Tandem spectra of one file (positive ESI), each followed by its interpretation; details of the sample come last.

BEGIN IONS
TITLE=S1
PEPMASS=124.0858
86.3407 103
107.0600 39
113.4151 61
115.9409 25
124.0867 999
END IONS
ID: Tentative composition C6H10N3+. This scan alone may not settle the call. RT = 8.2 min

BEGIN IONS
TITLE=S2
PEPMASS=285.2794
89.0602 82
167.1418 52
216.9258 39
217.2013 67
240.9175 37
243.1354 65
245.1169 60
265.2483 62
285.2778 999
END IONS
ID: Tentative composition C18H37O2+. RT = 8.2 min

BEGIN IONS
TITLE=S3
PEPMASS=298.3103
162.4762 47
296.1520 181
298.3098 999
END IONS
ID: Tentative composition C19H40NO+. This scan alone may not settle the call. RT = 8.2 min

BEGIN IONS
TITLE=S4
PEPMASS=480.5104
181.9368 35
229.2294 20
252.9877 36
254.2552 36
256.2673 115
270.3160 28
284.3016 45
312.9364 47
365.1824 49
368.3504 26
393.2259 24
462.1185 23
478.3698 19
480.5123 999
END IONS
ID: Tentative composition C32H66NO+. This scan alone may not settle the call. RT = 9.1 min

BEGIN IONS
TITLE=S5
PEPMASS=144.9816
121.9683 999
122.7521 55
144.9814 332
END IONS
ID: Tentative composition C5H2N2NaS+. This scan alone may not settle the call. Some main peaks are unassigned, so the spectrum may be mixed. RT = 8.9 min

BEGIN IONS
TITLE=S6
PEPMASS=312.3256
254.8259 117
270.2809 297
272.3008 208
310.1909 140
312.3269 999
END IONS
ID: Tentative composition C20H42NO+. RT = 8.9 min

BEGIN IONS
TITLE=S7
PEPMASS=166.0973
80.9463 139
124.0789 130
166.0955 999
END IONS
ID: Ion formula C8H12N3O+; adduct and structure open. This scan alone may not settle the call. RT = 8.6 min

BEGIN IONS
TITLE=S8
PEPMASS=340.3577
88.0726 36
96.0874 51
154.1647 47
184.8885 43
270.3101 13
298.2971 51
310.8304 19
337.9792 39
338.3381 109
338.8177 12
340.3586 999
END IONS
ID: Ion formula C22H46NO+; adduct and structure open. This scan alone may not settle the call. RT = 8.6 min

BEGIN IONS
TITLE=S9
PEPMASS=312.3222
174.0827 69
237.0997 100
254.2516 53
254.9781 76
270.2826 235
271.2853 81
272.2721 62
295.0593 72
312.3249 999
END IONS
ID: Tentative composition C20H42NO+. This scan alone may not settle the call. RT = 8.9 min

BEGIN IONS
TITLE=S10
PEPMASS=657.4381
117.0906 230 C6H13O2+
125.0821 230
163.1112 443 C11H15O+
176.9559 233
219.1697 430
259.1719 333
267.1249 626
323.1818 366
324.1887 346
433.1844 416 C23H29O8+
489.2437 380 C27H37O8+
527.2947 290 C31H43O7+
545.3124 999 C31H45O8+
546.3105 290
END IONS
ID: [M+H]+ of C39H60O8; best candidate, uncertain: CC(C)(C)c1cc(CCC(=O)OCC(CO)(CO)COC(=O)CCc2cc(C(C)(C)C)c(O)c(C(C)(C)C)c2)cc(C(C)(C)C)c1O. Likely class: Benzene and substituted derivatives. This scan alone may not settle the call. RT = 7.4 min.
Structure candidates for C39H60O8 [M+H]+, most likely first: 0.52 CC(C)(C)c1cc(CCC(=O)OCC(CO)(CO)COC(=O)CCc2cc(C(C)(C)C)c(O)c(C(C)(C)C)c2)cc(C(C)(C)C)c1O; 0.03 CC(C)(C)c1cc(CCC(=O)OCC(C)(COC(=O)CCc2cc(C(C)(C)C)c(O)c(C(C)(C)C)c2)C(O)O)cc(C(C)(C)C)c1O; 0.45 none of these

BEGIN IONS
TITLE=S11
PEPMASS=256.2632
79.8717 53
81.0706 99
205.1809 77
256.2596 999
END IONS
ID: Tentative composition C16H34NO+. This scan alone may not settle the call. RT = 7.1 min

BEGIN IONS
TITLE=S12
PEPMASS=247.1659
107.9674 48
124.0524 112
124.0850 999 C6H10N3+
125.0851 95
126.0122 73
131.0689 120
165.1167 137
175.0190 116
189.1166 56
206.1354 162
229.1570 129
230.1487 108
247.1628 873 C12H19N6+ (precursor)
END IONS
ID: Tentative composition C12H19N6+. This scan alone may not settle the call. RT = 7.9 min

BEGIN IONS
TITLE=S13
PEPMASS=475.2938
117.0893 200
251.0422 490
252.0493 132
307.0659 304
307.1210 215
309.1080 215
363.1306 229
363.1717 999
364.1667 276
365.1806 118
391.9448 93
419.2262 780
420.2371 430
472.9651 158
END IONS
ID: Ion formula C28H44O4P+; adduct and structure open. This scan alone may not settle the call. Some main peaks are unassigned, so the spectrum may be mixed. RT = 7.1 min

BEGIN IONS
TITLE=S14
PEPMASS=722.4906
327.0768 115
383.1446 185
439.2020 316 C26H32O4P+
440.2156 103
495.2656 462 C30H40O4P+
496.2725 185
551.3325 495 C34H48O4P+
552.3273 138 C33H47NO4P+
607.3879 370 C38H56O4P+
608.3943 152
663.4546 999 C42H64O4P+
664.4543 463
665.4584 91
685.4380 124
END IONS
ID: Tentative composition C44H69NO5P+. RT = 9.2 min

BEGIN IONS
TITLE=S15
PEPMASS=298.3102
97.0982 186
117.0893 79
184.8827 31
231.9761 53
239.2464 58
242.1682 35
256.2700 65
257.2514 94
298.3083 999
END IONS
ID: Tentative composition C19H40NO+. RT = 8.3 min

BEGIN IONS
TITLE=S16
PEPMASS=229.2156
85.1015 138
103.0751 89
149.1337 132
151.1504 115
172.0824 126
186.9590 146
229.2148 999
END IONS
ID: Likely formula C14H28O2 ([M+H]+, ion C14H29O2+). RT = 7.0 min

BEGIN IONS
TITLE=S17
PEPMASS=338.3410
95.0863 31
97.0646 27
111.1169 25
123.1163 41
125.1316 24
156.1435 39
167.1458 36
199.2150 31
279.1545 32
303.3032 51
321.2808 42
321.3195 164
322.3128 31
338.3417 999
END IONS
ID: Tentative composition C22H44NO+. RT = 8.4 min

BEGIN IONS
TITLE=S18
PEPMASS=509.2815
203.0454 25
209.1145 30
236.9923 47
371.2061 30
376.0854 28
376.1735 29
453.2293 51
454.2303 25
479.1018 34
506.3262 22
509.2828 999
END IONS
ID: Tentative composition C29H43NaO4P+. Another ion of the same compound would help confirm this. RT = 6.9 min

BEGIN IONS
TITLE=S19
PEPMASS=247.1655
124.0854 999 C6H10N3+
125.0691 87
125.0883 125
165.1134 74 C8H13N4+
206.1421 92
228.2321 33
END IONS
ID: Ion formula C12H19N6+; adduct and structure open. This scan alone may not settle the call. RT = 7.1 min

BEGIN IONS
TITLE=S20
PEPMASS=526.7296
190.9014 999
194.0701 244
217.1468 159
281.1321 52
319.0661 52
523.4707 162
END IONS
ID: Likely inorganic or metal-containing ion. This scan alone may not settle the call. RT = 9.1 min

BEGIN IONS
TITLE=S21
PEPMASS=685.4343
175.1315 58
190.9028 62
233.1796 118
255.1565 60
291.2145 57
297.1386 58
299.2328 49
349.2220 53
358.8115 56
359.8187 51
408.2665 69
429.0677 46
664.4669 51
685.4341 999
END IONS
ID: Tentative composition C42H63NaO4P+. Another ion of the same compound would help confirm this. RT = 9.1 min

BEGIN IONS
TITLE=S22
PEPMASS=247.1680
124.0685 136
124.0877 999 C6H10N3+
148.0929 141
204.0784 99
END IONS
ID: Tentative composition C12H19N6+. This scan alone may not settle the call. RT = 9.0 min

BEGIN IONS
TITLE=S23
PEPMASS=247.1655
124.0847 999 C6H10N3+
125.0825 86 C5H9N4+
137.0803 71 C6H9N4+
148.0856 74 C8H10N3+
165.1169 134
206.1474 85
245.1391 94
247.1675 691 C12H19N6+ (precursor)
END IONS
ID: Tentative composition C12H19N6+. RT = 8.5 min

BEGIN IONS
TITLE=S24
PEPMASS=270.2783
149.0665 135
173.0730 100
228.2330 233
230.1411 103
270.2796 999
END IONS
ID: Tentative composition C17H36NO+. RT = 7.3 min

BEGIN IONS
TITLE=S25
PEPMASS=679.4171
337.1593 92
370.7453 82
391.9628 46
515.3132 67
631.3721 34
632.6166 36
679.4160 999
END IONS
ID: Tentative composition C39H60NaO8+. Another ion of the same compound would help confirm this. RT = 7.4 min

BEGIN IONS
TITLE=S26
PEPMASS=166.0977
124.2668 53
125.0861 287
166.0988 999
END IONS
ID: Tentative composition C8H12N3O+. This scan alone may not settle the call. RT = 8.7 min

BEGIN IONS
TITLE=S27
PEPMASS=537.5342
221.0367 96
266.9914 105
281.2852 151 C19H37O+
282.2799 999 C18H36NO+
283.2814 225
299.3079 417 C18H39N2O+
300.3049 90
399.0477 76
478.2148 72
492.7853 77
495.2461 175
495.3106 247
533.8481 118
537.5327 453 C34H69N2O2+ (precursor)
END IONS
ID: Tentative composition C34H69N2O2+. RT = 8.4 min.
Structure candidates for C34H68N2O2 [M+H]+, most likely first: 0.38 N-[2-(hexadecanoylamino)ethyl]hexadecanamide, CCCCCCCCCCCCCCCC(=O)NCCNC(=O)CCCCCCCCCCCCCCC; 0.62 none of these

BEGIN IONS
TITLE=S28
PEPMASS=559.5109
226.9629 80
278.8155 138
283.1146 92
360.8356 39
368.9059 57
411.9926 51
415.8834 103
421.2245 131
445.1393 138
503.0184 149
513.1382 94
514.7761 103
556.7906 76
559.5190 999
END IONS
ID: Tentative composition C34H68N2NaO2+. Another ion of the same compound would help confirm this. RT = 8.5 min

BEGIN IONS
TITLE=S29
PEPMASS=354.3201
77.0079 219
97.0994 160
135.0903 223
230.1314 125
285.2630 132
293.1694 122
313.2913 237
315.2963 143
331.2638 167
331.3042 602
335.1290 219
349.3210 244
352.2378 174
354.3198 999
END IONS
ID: Low-mass fragments fit 97.0994 C7H13+. RT = 7.9 min

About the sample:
Organism or sample type: Staphylococcus aureus
Mass spectrometer: maXis
Sample metadata: extract: ethyl acetate/methanol 50/50, SPE Oasis HLB; material: bacterial isolate extract; clinical group: atopic dermatitis
Study: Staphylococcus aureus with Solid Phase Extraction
